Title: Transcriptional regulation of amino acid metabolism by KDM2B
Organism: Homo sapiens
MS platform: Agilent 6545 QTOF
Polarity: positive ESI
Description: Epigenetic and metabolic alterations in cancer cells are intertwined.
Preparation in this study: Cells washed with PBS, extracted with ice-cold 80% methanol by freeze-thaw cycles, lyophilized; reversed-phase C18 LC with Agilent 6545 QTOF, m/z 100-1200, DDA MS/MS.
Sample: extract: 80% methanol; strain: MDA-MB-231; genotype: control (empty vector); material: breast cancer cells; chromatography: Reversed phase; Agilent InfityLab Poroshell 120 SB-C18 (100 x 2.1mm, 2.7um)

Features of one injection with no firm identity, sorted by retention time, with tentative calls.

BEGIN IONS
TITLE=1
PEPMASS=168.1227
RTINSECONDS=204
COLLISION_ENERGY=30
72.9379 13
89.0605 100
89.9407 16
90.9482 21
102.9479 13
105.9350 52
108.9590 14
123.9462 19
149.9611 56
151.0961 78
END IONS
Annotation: [M+NH4]+ of C6H14O4; best candidate, uncertain: Triethylene glycol, OCCOCCOCCO. Some main peaks are unassigned, so the spectrum may be mixed.

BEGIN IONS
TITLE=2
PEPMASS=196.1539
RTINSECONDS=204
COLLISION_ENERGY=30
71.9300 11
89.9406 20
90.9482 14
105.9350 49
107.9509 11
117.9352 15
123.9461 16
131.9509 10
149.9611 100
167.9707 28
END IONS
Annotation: Likely inorganic or metal-containing ion. The spectrum may be mixed.

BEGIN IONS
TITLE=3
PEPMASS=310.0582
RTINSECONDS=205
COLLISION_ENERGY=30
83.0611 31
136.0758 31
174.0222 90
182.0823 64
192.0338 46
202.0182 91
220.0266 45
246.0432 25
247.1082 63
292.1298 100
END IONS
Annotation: Neutral losses: CH2O2 + H2O to 246.0432. Fragments with one fitting formula: 136.0758 C8H10NO+, 83.0611 C4H7N2+.
